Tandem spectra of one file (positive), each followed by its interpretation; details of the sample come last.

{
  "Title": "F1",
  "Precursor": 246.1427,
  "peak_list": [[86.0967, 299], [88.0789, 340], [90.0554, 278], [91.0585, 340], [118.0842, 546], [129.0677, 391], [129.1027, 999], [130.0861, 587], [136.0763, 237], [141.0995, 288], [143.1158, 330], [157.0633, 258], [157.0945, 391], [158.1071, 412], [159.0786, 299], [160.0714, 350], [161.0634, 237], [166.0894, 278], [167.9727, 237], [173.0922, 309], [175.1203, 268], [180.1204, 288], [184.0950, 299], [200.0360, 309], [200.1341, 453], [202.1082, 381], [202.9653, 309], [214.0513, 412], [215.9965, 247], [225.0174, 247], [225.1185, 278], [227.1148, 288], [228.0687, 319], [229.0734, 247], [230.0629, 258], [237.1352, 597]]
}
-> Low-mass fragments fit 90.0554 C3H8NO2+, 86.0967 C5H12N+. Retention time: 0.6 min.

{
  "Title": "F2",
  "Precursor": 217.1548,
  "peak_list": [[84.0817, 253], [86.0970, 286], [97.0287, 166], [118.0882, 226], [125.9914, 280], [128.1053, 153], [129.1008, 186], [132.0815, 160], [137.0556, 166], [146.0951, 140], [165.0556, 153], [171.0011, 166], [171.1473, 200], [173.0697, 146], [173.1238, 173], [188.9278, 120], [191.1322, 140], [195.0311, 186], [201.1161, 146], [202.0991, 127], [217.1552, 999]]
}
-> Likely formula C10H20N2O3 ([M+H]+, ion C10H21N2O3+). Retention time: 0.6 min.

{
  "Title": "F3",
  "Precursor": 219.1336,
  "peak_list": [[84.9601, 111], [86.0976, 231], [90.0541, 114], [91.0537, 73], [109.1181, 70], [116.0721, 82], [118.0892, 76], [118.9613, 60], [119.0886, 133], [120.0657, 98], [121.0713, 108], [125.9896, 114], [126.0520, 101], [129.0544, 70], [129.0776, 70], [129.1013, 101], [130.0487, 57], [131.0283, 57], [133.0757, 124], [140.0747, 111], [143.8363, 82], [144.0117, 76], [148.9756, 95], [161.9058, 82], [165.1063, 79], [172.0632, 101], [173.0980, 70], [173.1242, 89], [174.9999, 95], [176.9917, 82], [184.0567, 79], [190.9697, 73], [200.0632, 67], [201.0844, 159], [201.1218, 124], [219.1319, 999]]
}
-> Low-mass fragments fit 120.0657 C4H10NO3+, 90.0541 C3H8NO2+, 86.0976 C5H12N+. Retention time: 0.4 min.

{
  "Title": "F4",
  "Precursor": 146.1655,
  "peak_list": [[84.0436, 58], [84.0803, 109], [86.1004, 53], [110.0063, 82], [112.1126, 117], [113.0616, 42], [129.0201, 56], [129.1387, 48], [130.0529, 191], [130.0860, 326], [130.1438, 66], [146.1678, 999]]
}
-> Losses from the precursor: NH3 to 129.1387. Low-mass fragments fit 129.1387 C7H17N2+. Retention time: 0.3 min.

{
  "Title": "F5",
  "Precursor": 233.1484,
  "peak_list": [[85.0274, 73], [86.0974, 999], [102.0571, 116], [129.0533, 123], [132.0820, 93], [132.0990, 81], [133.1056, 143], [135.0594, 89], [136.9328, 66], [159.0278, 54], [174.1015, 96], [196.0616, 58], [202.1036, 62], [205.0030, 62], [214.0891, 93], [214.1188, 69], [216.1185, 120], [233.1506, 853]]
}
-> Likely formula C10H20N2O4 ([M+H]+, ion C10H21N2O4+). A better scan would help confirm this. Retention time: 0.6 min.

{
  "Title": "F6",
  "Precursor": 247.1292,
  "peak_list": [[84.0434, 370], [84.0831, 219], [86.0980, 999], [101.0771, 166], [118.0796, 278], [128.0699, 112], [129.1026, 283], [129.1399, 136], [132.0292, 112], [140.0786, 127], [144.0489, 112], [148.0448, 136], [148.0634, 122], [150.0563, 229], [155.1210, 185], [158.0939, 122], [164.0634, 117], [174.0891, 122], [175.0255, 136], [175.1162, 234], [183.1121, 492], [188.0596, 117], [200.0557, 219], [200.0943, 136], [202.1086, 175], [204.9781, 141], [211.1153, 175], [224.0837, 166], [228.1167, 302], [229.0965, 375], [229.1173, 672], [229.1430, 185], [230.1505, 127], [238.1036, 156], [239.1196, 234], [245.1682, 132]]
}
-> Best ion formula, uncertain: C10H19N2O5+. A better scan would help confirm this. Retention time: 0.4 min.

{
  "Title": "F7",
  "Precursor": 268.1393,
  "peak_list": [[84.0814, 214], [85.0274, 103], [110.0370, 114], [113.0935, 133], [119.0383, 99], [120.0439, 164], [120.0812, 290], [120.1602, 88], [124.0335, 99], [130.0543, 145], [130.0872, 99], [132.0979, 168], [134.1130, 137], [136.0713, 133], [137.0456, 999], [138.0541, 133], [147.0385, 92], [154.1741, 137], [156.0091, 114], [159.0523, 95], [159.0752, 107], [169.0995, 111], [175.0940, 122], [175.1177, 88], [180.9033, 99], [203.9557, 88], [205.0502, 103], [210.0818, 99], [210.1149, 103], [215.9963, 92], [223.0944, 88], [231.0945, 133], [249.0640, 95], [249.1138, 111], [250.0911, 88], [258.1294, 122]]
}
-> Low-mass fragments fit 130.0872 C6H12NO2+, 120.0812 C8H10N+, 84.0814 C5H10N+. Retention time: 0.4 min.

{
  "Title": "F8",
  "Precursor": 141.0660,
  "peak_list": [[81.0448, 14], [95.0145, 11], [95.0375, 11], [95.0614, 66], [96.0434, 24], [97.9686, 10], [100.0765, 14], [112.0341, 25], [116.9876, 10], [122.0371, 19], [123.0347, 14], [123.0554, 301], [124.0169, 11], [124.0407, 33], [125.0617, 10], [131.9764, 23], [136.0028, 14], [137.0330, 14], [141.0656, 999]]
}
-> Likely formula C6H8N2O2 ([M+H]+, ion C6H9N2O2+). A better scan would help confirm this. Retention time: 0.3 min.
Structure candidates for C6H8N2O2 [M+H]+, most likely first: Methylimidazoleacetic acid, Cn1cnc(CC(=O)O)c1 0.06; 5-amino-4-methylidene-2,3-dihydropyrrole-2-carboxylic acid, C=C1CC(C(=O)O)N=C1N 0.05; Cc1cnc(CO)c(=O)[nH]1 (in silico) 0.03; something else 0.86

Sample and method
Source: Mus musculus
Mass spectrometer: Bruker impact HD (Q-TOF)
Preparation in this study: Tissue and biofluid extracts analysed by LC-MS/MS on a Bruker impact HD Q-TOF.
Treatment: poly(I:C) (maternal immune stimulation)
Time: embryonic day 17.5
Title: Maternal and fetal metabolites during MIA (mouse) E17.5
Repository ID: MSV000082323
